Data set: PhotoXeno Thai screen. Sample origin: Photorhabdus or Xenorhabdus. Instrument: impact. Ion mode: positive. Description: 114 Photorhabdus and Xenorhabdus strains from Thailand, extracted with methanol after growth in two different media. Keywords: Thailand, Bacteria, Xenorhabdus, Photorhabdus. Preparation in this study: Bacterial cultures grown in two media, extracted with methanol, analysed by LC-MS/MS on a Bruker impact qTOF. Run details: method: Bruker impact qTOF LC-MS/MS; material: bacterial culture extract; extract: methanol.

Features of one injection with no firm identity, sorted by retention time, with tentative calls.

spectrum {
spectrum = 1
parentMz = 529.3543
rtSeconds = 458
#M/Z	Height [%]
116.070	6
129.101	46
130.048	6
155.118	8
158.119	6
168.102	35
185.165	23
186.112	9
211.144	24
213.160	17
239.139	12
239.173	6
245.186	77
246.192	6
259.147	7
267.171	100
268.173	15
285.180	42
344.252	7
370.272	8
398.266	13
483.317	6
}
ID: Fragments with one fitting formula: 116.070 C5H10NO2+.

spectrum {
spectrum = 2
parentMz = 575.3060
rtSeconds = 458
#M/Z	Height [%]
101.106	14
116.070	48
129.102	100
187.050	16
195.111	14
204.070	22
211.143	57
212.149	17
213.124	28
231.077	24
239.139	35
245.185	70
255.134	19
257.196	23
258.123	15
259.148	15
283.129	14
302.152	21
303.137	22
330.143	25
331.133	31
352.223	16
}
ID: Fragments with one fitting formula: 116.070 C5H10NO2+, 101.106 C5H13N2+.

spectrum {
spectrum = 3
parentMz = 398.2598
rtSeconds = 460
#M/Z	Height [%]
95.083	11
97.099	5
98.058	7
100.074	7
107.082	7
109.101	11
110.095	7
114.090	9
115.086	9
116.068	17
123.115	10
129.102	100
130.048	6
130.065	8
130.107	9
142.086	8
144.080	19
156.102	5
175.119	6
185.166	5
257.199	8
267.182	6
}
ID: Fragments with one fitting formula: 116.068 C5H10NO2+, 115.086 C5H11N2O+, 97.099 C7H13+.
